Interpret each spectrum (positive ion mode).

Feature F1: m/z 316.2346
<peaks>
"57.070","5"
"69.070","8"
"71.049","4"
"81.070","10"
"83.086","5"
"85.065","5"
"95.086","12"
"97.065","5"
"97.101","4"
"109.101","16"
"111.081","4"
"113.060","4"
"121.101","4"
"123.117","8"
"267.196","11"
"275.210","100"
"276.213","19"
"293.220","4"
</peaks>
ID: Fragments with one fitting formula: 123.117 C9H15+, 109.101 C8H13+, 97.065 C6H9O+, 95.086 C7H11+, 81.070 C6H9+, 69.070 C5H9+, 57.070 C4H9+. Observed at 6.1 min.

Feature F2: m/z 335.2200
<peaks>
"80.948","14"
"83.086","15" [C6H11+]
"89.060","24"
"90.977","24"
"95.086","21" [C7H11+]
"109.102","32" [C8H13+]
"121.101","15" [C9H13+]
"123.044","100" [C7H7O2+]
"123.081","82" [C8H11O+]
"123.117","14" [C9H15+]
"137.097","13" [C9H13O+]
"139.076","13" [C8H11O2+]
"179.107","25" [C11H15O2+]
"181.086","33" [C10H13O3+]
"211.206","16" [C14H27O+]
"259.133","36"
"317.174","26"
"335.220","63" [C18H32NaO4+ precursor]
</peaks>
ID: A weak lead: FA 18:2;O2, C18H32O4, [M+Na]+. This ion alone may not settle the call. Confidence 0.69. Observed at 6.2 min.

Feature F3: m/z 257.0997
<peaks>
"58.066","5"
"69.070","4" [C5H9+]
"81.070","5" [C6H9+]
"83.086","4"
"95.086","7" [C7H11+]
"97.101","4"
"109.101","6" [C8H13+]
"113.060","5" [C6H9O2+]
"121.101","4" [C9H13+]
"123.081","8" [C8H11O+]
"123.117","5"
"135.117","4"
"147.117","4"
"211.058","16" [C8H12NaO5+]
"225.074","9" [C9H14NaO5+]
"240.097","100"
"241.100","20"
"257.100","76" [C10H18NaO6+ precursor]
</peaks>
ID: Best ion formula, uncertain: C10H18NaO6+. This spectrum alone may not be enough to confirm it. Confidence 0.71. Observed at 6.0 min.

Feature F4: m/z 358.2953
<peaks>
"74.097","28" [C4H12N+]
"81.070","20" [C6H9+]
"83.086","19" [C6H11+]
"90.977","18"
"93.070","16" [C7H9+]
"95.086","33" [C7H11+]
"97.065","24" [C6H9O+]
"109.101","54" [C8H13+]
"113.060","27" [C6H9O2+]
"121.101","22" [C9H13+]
"123.081","32" [C8H11O+]
"123.117","20" [C9H15+]
"133.102","17" [C10H13+]
"135.117","16" [C10H15+]
"141.092","16" [C8H13O2+]
"149.133","18" [C11H17+]
"296.295","100" [C19H38NO+]
"297.299","50"
</peaks>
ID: Best ion formula, uncertain: C20H40NO4+. Confidence 0.86. Observed at 5.8 min.

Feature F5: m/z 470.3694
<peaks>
"57.070","15" [C4H9+]
"69.070","4" [C5H9+]
"71.086","33" [C5H11+]
"73.065","7" [C4H9O+]
"85.101","17" [C6H13+]
"87.044","4"
"89.060","100" [C4H9O2+]
"90.063","5"
"117.091","6" [C6H13O2+]
"123.081","6" [C8H11O+]
"127.148","4" [C9H19+]
"133.086","49" [C6H13O3+]
"177.112","13" [C8H17O4+]
"215.201","6" [C13H27O2+]
"259.227","5"
"327.202","7" [C14H31O8+]
"453.343","11" [C23H49O8+]
"454.345","4"
</peaks>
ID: [M+NH4]+ of C23H48O8; a weak lead is CCCCCCCCCOCCOCCOCCOCCOCCOCCOCCO or something close to it. Class: Organooxygen compounds. Confidence 0.52. Observed at 6.0 min.
Chance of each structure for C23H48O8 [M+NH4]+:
  CCCCCCCCCOCCOCCOCCOCCOCCOCCOCCO (0.41)
  CCC(C)CCCCCOCCOCCOCCOCCOCCOCCOCCO (in silico) (0.03)
  CC(C)CCCCCCOCCOCCOCCOCCOCCOCCOCCO (in silico) (0.03)
  not listed (0.53)

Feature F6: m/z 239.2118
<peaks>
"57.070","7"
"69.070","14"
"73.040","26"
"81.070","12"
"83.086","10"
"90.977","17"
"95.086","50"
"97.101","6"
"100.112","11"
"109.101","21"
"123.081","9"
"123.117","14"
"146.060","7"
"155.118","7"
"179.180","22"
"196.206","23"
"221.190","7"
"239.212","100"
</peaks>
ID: Formula candidates: C14H27N2O+ 0.53. Under C14H27N2O+: fragment formulas: 196.206 C13H26N+, 179.180 C13H23+, 155.118 C8H15N2O+, 123.117 C9H15+, 123.081 C8H11O+, 109.101 C8H13+, 100.112 C6H14N+, 97.101 C7H13+, 95.086 C7H11+, 83.086 C6H11+, 81.070 C6H9+, 73.040 C2H5N2O+, 69.070 C5H9+, 57.070 C4H9+. Neutral losses: HNCO to 196.206. Observed at 6.0 min.

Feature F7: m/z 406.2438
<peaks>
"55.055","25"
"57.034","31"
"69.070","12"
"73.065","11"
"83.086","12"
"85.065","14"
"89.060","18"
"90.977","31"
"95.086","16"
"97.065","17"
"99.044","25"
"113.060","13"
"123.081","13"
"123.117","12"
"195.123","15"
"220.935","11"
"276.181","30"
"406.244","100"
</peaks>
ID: Fragments with one fitting formula: 123.117 C9H15+, 123.081 C8H11O+, 113.060 C6H9O2+, 99.044 C5H7O2+, 97.065 C6H9O+, 95.086 C7H11+, 89.060 C4H9O2+, 85.065 C5H9O+, 83.086 C6H11+, 73.065 C4H9O+, 69.070 C5H9+, 57.034 C3H5O+, 55.055 C4H7+. Observed at 6.1 min.

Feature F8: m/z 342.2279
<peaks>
"57.070","27" [C4H9+]
"71.086","23" [C5H11+]
"81.070","39" [C6H9+]
"83.086","22" [C6H11+]
"90.977","21"
"95.086","40" [C7H11+]
"97.065","20" [C6H9O+]
"109.102","36" [C8H13+]
"121.101","20" [C9H13+]
"123.081","19" [C8H11O+]
"123.117","27" [C9H15+]
"133.102","17" [C10H13+]
"149.133","17" [C11H17+]
"186.149","21" [C10H20NO2+]
"187.134","23" [C10H19O3+]
"296.295","100"
"297.298","33"
"301.189","18"
</peaks>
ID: Best ion formula, uncertain: C18H32NO5+. Confidence 0.78. Observed at 6.2 min.

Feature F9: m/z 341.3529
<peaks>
"57.070","3"
"67.055","3"
"71.086","4"
"81.070","4" [C6H9+]
"83.086","4"
"86.097","4" [C5H12N+]
"90.977","5"
"95.016","5"
"95.086","9" [C7H11+]
"97.101","4"
"109.101","5" [C8H13+]
"121.065","4"
"123.081","4"
"123.117","4" [C9H15+]
"149.096","14"
"296.295","100" [C19H38NO+]
"297.298","25"
"341.353","64" [C21H45N2O+ precursor]
</peaks>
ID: [M+H]+ of C21H44N2O; a weak lead is N-[3-(dimethylamino)propyl]hexadecanamide, CCCCCCCCCCCCCCCC(=O)NCCCN(C)C or something close to it. Confidence 0.63. Observed at 5.9 min.
Chance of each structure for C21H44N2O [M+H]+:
  N-[3-(dimethylamino)propyl]hexadecanamide, CCCCCCCCCCCCCCCC(=O)NCCCN(C)C (0.63)
  not listed (0.37)

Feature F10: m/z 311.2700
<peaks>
"69.070","9" [C5H9+]
"81.070","8" [C6H9+]
"83.086","10" [C6H11+]
"95.086","15" [C7H11+]
"97.101","6" [C7H13+]
"107.086","7" [C8H11+]
"109.101","15" [C8H13+]
"121.102","8" [C9H13+]
"123.081","6" [C8H11O+]
"123.117","9" [C9H15+]
"135.117","6" [C10H15+]
"149.133","5" [C11H17+]
"197.166","11" [C11H21N2O+]
"221.227","5" [C16H29+]
"233.227","4" [C17H29+]
"294.243","6" [C18H32NO2+]
"295.227","5"
"311.270","100" [C18H35N2O2+ precursor]
</peaks>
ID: The ion is C18H35N2O2+. A better scan would help confirm this. Confidence 0.95. Observed at 5.8 min.

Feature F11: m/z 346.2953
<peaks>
"64.978","22"
"67.055","20" [C5H7+]
"69.070","44" [C5H9+]
"81.070","35" [C6H9+]
"83.086","40" [C6H11+]
"88.076","29"
"90.977","100"
"95.086","63" [C7H11+]
"97.065","28" [C6H9O+]
"97.101","19" [C7H13+]
"99.044","30" [C5H7O2+]
"101.060","27" [C5H9O2+]
"109.101","74" [C8H13+]
"113.060","24" [C6H9O2+]
"121.101","20" [C9H13+]
"123.117","34" [C9H15+]
"125.097","35" [C8H13O+]
"305.220","27"
</peaks>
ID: The ion is C19H40NO4+. Confidence 0.95. Observed at 6.0 min.

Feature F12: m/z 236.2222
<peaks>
"55.055","25" [C4H7+]
"57.070","38" [C4H9+]
"73.065","4" [C4H9O+]
"83.086","15" [C6H11+]
"89.060","100"
"90.063","4"
"90.977","4"
"101.096","33" [C6H13O+]
"107.070","22" [C4H11O3+]
"142.123","5"
"145.123","31"
"163.133","23" [C8H19O3+]
"219.196","31" [C12H27O3+]
"220.199","4"
</peaks>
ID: [M+NH4]+ of C12H26O3, probably 1-[2-(2-butoxyethoxy)ethoxy]butane, CCCCOCCOCCOCCCC. Class: Organooxygen compounds. Confidence 0.76. Observed at 6.1 min.
Chance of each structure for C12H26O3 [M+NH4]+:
  1-[2-(2-butoxyethoxy)ethoxy]butane, CCCCOCCOCCOCCCC (0.76)
  not listed (0.24)

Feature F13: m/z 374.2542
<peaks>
"69.070","29" [C5H9+]
"81.070","31" [C6H9+]
"83.086","25" [C6H11+]
"90.977","100"
"95.086","28" [C7H11+]
"97.065","53" [C6H9O+]
"99.044","88" [C5H7O2+]
"99.081","21" [C6H11O+]
"101.060","39" [C5H9O2+]
"107.086","21" [C8H11+]
"109.101","29" [C8H13+]
"111.081","30" [C7H11O+]
"113.060","23" [C6H9O2+]
"121.102","31" [C9H13+]
"123.081","32" [C8H11O+]
"123.117","58" [C9H15+]
"163.148","21" [C12H19+]
"295.191","22" [C17H27O4+]
</peaks>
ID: Ion C19H36NO6+, likely [M+NH4]+ of C19H32O6; structure open. Confidence 0.92. Observed at 5.7 min.

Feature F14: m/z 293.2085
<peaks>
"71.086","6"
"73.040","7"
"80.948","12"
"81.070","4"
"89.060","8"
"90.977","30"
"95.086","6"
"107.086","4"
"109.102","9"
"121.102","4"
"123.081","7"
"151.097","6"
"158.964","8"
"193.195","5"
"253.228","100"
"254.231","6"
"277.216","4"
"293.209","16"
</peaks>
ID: Fragments with one fitting formula: 151.097 C6H15O4+, 109.102 C8H13+, 95.086 C7H11+, 89.060 C4H9O2+, 73.040 C2H5N2O+, 71.086 C5H11+. Observed at 6.1 min.

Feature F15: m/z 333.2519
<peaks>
"69.070","8" [C5H9+]
"81.070","6" [C6H9+]
"83.086","7" [C6H11+]
"89.060","6"
"95.086","8" [C7H11+]
"97.065","7" [C6H9O+]
"97.101","7" [C7H13+]
"109.102","6" [C8H13+]
"111.117","5" [C8H15+]
"121.101","6" [C9H13+]
"123.081","13" [C8H11O+]
"151.097","7"
"179.107","7" [C11H15O2+]
"247.203","11"
"257.078","5"
"303.241","9" [C17H32N2NaO+]
"317.209","11"
"333.252","100" [C18H34N2NaO2+ precursor]
</peaks>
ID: Best ion formula, uncertain: C18H34N2NaO2+. This ion alone may not settle the call. Confidence 0.86. Observed at 5.9 min.

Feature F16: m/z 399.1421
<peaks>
"72.045","14"
"95.086","11" [C7H11+]
"97.065","15" [C6H9O+]
"109.101","12" [C8H13+]
"113.060","12" [C6H9O2+]
"123.081","21" [C8H11O+]
"133.102","12" [C10H13+]
"137.037","100" [C6H10KO+]
"139.016","30" [C5H8KO2+]
"151.052","16" [C7H12KO+]
"153.032","29" [C6H10KO2+]
"180.055","85"
"194.071","16"
"195.042","14" [C8H12KO3+]
"212.045","37"
"269.079","77" [C11H18KO5+]
"270.083","14"
"399.142","40" [C17H28KO8+ precursor]
</peaks>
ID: Best ion formula, uncertain: C17H28KO8+. This ion alone may not settle the call. Confidence 0.76. Observed at 6.0 min.

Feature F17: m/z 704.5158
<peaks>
"57.070","11" [C4H9+]
"71.086","15" [C5H11+]
"73.065","5" [C4H9O+]
"85.101","13" [C6H13+]
"87.044","10" [C4H7O2+]
"89.060","100" [C4H9O2+]
"99.882","6"
"117.091","5" [C6H13O2+]
"133.086","40" [C6H13O3+]
"177.113","13" [C8H17O4+]
"182.028","5"
"221.138","6" [C10H21O5+]
"406.752","7"
"417.961","5"
"441.491","6"
"496.879","6"
"518.037","6"
"665.260","6"
</peaks>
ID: [M+NH4]+ of C34H70O13; a weak lead is CCCCCCCCCCOCCOCCOCCOCCOCCOCCOCCOCCOCCOCCOCCOCCO or something close to it. Class: Organooxygen compounds. Confidence 0.55. Observed at 6.3 min.
Chance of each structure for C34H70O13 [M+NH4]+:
  CCCCCCCCCCOCCOCCOCCOCCOCCOCCOCCOCCOCCOCCOCCOCCO (0.55)
  not listed (0.45)

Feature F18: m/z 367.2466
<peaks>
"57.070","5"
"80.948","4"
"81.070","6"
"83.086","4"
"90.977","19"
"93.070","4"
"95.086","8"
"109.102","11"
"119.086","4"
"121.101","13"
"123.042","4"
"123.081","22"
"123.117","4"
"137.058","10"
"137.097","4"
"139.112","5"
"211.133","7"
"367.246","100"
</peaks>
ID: Fragments with one fitting formula: 139.112 C9H15O+, 137.097 C9H13O+, 123.117 C9H15+, 123.081 C8H11O+, 121.101 C9H13+, 119.086 C9H11+, 109.102 C8H13+, 95.086 C7H11+, 93.070 C7H9+, 83.086 C6H11+, 81.070 C6H9+, 57.070 C4H9+. Observed at 6.1 min.

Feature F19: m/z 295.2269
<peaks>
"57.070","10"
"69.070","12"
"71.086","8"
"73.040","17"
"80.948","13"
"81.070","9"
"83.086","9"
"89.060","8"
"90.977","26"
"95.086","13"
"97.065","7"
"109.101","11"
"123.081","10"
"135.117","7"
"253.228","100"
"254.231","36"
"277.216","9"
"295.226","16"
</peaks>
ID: Best ion formula, uncertain: C18H31O3+. Much of the strong signal is not assigned to this ion. Observed at 6.1 min.

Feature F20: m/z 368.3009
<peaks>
"57.070","21" [C4H9+]
"71.086","45" [C5H11+]
"81.070","24" [C6H9+]
"89.060","100" [C4H9O2+]
"90.977","26"
"95.086","26" [C7H11+]
"107.086","22" [C8H11+]
"109.101","25" [C8H13+]
"121.063","26"
"121.102","28" [C9H13+]
"123.042","80"
"123.081","61" [C8H11O+]
"133.086","43" [C6H13O3+]
"137.058","41"
"181.084","21"
"237.110","33"
"315.233","21"
"351.275","29" [C18H39O6+]
</peaks>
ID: Best ion formula, uncertain: C18H42NO6+. Confidence 0.60. Observed at 5.7 min.

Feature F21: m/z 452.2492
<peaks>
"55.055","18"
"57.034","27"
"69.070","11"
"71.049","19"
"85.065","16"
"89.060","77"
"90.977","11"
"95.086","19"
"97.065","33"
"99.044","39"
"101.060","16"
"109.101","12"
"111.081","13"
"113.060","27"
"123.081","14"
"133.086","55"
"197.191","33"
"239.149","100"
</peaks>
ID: Formula candidates: C20H38NO10+ 0.86. Top candidate: [M+NH4]+ of C20H34O10. Under C20H38NO10+: fragments: 239.149 C10H23O6+, 197.191 C13H25O+, 133.086 C6H13O3+, 123.081 C8H11O+, 113.060 C6H9O2+, 111.081 C7H11O+, 109.101 C8H13+, 101.060 C5H9O2+, 99.044 C5H7O2+, 97.065 C6H9O+, 95.086 C7H11+, 89.060 C4H9O2+, 85.065 C5H9O+, 71.049 C4H7O+, 69.070 C5H9+, 57.034 C3H5O+, 55.055 C4H7+. Observed at 5.8 min.

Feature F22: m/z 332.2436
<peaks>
"55.055","16" [C4H7+]
"58.066","23"
"69.070","25" [C5H9+]
"81.070","22" [C6H9+]
"83.086","43" [C6H11+]
"85.065","16" [C5H9O+]
"91.054","54" [C7H7+]
"91.891","14"
"95.085","22" [C7H11+]
"99.044","15" [C5H7O2+]
"107.086","17" [C8H11+]
"109.101","26" [C8H13+]
"115.076","12" [C6H11O2+]
"123.117","51" [C9H15+]
"149.060","32" [C9H9O2+]
"219.175","100" [C15H23O+]
"220.178","17"
"240.269","27"
</peaks>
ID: Best ion formula, uncertain: C17H34NO5+. Confidence 0.82. Observed at 6.2 min.

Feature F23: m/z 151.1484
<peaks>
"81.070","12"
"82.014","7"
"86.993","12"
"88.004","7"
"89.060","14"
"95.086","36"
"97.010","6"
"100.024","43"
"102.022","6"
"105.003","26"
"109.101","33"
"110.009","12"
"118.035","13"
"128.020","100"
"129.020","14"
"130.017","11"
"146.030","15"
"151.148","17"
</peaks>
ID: The ion is C11H19+. Much of the strong signal is not assigned to this ion. Observed at 6.0 min.

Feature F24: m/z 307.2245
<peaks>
"90.977","14"
"123.081","3"
"249.183","81" [C14H26NaO2+]
"250.186","14"
"307.225","100" [C17H32NaO3+ precursor]
</peaks>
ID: Best ion formula, uncertain: C17H32NaO3+. Confidence 0.55. Observed at 5.8 min.

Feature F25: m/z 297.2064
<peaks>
"55.055","20" [C4H7+]
"57.070","34" [C4H9+]
"61.040","21"
"69.070","76" [C5H9+]
"71.086","22" [C5H11+]
"73.040","100"
"81.070","17" [C6H9+]
"83.086","58" [C6H11+]
"95.086","25" [C7H11+]
"97.101","38" [C7H13+]
"109.101","32" [C8H13+]
"111.117","25" [C8H15+]
"123.081","54" [C8H11O+]
"125.096","33" [C8H13O+]
"163.112","26" [C11H15O+]
"221.154","24" [C14H21O2+]
"239.164","24" [C14H23O3+]
"254.284","23"
</peaks>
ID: Best ion formula, uncertain: C17H29O4+. This spectrum alone may not be enough to confirm it. Confidence 0.65. Observed at 5.7 min.

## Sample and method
Mass spectrometer: Q Exactive
Run type: blank
Project: Nicotine Feeding Response Metabolomics
